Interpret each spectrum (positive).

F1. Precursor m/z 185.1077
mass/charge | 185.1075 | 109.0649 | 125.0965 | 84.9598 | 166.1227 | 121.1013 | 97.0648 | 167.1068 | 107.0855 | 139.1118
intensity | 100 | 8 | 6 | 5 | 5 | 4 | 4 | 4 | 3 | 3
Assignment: Tentative composition C12H13N2+. The call may need more than this one scan. It comes off at 2.8 min.

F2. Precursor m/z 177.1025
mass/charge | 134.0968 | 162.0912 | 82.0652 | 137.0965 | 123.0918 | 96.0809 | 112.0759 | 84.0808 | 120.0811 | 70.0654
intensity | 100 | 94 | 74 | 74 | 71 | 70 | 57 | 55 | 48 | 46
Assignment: Tentative composition C10H13N2O+. It comes off at 2.8 min.
Peaks:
137.0965 C9H13O+ loss of CN2
134.0968 C9H12N+ loss of HNCO
123.0918 C7H11N2+ loss of C3H2O
120.0811 C8H10N+ loss of C2H3NO
112.0759 C6H10NO+ loss of C4H3N
96.0809 C6H10N+ loss of C4H3NO
84.0808 C5H10N+ loss of C5H3NO
82.0652 C5H8N+ loss of C5H5NO
70.0654 C4H8N+ loss of C6H5NO
Ranked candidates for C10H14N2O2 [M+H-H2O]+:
O=C1C2CCCN2C(=O)C2CCCN12 0.14
none of these 0.86

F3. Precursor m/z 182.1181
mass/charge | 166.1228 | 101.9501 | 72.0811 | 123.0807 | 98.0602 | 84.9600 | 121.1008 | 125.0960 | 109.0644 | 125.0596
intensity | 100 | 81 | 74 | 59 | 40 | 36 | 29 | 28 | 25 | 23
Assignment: Ion C10H16NO2+, likely [M+H]+ of C10H15NO2; structure open. It comes off at 2.7 min.
Peaks:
125.0960 C8H13O+ loss of C2H3NO
125.0596 C7H9O2+ loss of C3H7N
123.0807 C8H11O+ loss of C2H5NO
121.1008 C9H13+ loss of CH3NO2
109.0644 C7H9O+ loss of C3H7NO
98.0602 C5H8NO+ loss of C5H8O
72.0811 C4H10N+ loss of C6H6O2

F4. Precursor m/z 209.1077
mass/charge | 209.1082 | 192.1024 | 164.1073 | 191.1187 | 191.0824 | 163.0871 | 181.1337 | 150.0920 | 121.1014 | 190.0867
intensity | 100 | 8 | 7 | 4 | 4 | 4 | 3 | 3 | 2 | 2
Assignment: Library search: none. Formula: undetermined. By mass alone: 121.1014 C9H13+. It comes off at 2.8 min.

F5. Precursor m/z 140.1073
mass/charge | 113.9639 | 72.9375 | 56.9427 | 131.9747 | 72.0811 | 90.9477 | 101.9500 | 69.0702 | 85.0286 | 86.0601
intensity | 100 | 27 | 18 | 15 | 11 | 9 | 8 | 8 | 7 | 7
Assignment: Tentative composition C8H14NO+. Some main peaks are unassigned, so the spectrum may be mixed. It comes off at 2.7 min.

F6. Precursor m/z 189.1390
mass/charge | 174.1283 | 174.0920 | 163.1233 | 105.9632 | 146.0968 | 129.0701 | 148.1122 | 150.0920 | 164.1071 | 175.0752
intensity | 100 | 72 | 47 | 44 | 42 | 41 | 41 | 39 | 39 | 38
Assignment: Tentative composition C12H17N2+. It comes off at 2.7 min.

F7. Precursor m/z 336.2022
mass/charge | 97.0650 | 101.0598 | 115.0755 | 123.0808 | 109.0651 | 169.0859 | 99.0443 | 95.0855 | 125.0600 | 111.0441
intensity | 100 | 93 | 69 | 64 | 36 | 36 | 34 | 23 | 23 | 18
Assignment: Ion C15H30NO7+, likely [M+NH4]+ of C15H26O7; structure open. It comes off at 2.8 min.
Peaks:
169.0859 C9H13O3+ loss of C6H17NO4
125.0600 C7H9O2+
123.0808 C8H11O+
115.0755 C6H11O2+
111.0441 C6H7O2+
109.0651 C7H9O+
101.0598 C5H9O2+
99.0443 C5H7O2+
97.0650 C6H9O+
95.0855 C7H11+

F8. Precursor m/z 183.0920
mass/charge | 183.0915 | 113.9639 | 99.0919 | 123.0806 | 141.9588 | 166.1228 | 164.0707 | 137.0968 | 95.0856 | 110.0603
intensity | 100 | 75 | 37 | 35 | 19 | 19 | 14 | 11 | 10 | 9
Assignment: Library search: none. Formula: undetermined. By mass alone: 95.0856 C7H11+. It comes off at 2.7 min.

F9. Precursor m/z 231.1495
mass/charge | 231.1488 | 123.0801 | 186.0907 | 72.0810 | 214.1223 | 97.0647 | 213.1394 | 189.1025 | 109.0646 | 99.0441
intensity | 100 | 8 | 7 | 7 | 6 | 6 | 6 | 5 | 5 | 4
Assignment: Tentative composition C14H19N2O+. It comes off at 2.8 min.
Peaks:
231.1488 C14H19N2O+ precursor
214.1223 C14H16NO+ loss of NH3
213.1394 C14H17N2+ loss of H2O
189.1025 C11H13N2O+ loss of C3H6
123.0801 C8H11O+ loss of C6H8N2
109.0646 C7H9O+ loss of C7H10N2
97.0647 C6H9O+ loss of C8H10N2
72.0810 C4H10N+ loss of C10H9NO

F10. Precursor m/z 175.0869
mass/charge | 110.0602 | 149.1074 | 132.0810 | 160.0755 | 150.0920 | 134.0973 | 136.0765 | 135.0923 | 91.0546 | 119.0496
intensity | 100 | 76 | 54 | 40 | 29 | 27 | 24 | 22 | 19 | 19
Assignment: Tentative composition C10H11N2O+. It comes off at 2.8 min.
Peaks:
136.0765 C8H10NO+ loss of C2HN
132.0810 C9H10N+ loss of HNCO
119.0496 C8H7O+ loss of C2H4N2
110.0602 C6H8NO+ loss of C4H3N
91.0546 C7H7+ loss of C3H4N2O

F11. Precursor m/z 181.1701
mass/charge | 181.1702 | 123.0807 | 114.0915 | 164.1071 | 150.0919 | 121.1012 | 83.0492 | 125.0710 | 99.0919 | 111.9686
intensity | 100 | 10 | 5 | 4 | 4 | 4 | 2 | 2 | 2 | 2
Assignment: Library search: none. Formula: undetermined. By mass alone: 121.1012 C9H13+, 99.0919 C5H11N2+. It comes off at 2.8 min.

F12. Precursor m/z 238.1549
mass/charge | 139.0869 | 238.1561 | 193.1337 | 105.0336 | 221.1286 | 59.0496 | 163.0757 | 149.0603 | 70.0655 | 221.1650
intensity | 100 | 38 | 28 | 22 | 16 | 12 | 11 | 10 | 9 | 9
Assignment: Tentative composition C12H20N3O2+. This scan alone may not settle the call. It comes off at 2.8 min.
Peaks:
238.1561 C12H20N3O2+ precursor
221.1286 C12H17N2O2+ loss of NH3
193.1337 C11H17N2O+ loss of CH3NO
163.0757 C10H11O2+ loss of C2H9N3
149.0603 C9H9O2+ loss of C3H11N3
139.0869 C7H11N2O+ loss of C5H9NO
105.0336 C7H5O+ loss of C5H15N3O
70.0655 C4H8N+ loss of C8H12N2O2
59.0496 C3H7O+ loss of C9H13N3O

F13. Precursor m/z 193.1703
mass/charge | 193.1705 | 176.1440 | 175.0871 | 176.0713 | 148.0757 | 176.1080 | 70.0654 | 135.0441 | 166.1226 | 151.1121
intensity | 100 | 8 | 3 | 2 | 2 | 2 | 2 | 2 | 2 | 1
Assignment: Tentative composition C12H21N2+. The call may need more than this one scan. It comes off at 2.7 min.

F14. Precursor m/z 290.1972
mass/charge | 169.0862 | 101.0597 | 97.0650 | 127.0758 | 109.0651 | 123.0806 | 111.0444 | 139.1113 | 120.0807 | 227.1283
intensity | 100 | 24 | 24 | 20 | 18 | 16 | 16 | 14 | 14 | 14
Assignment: Ion C14H28NO5+, likely [M+NH4]+ of C14H24O5; structure open. It comes off at 2.9 min.
Peaks:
227.1283 C12H19O4+ loss of C2H9NO
139.1113 C9H15O+ loss of C5H13NO4
127.0758 C7H11O2+ loss of C7H17NO3
123.0806 C8H11O+ loss of C6H17NO4
111.0444 C6H7O2+ loss of C8H21NO3
109.0651 C7H9O+ loss of C7H19NO4
101.0597 C5H9O2+ loss of C9H19NO3
97.0650 C6H9O+ loss of C8H19NO4

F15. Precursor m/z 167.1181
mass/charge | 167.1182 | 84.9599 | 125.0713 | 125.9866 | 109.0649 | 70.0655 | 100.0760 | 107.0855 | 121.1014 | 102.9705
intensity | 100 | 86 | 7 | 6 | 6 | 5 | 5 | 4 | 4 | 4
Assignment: Ion formula C9H15N2O+; adduct and structure open. It comes off at 2.7 min.

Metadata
Organism or sample type: Homo sapiens
MS platform: Q Exactive
Material: tooth crown (enamel and dentin)
Method: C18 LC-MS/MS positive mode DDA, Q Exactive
Treatment: hydrogen peroxide bleaching
Study: phase 3 300 human teeth samples
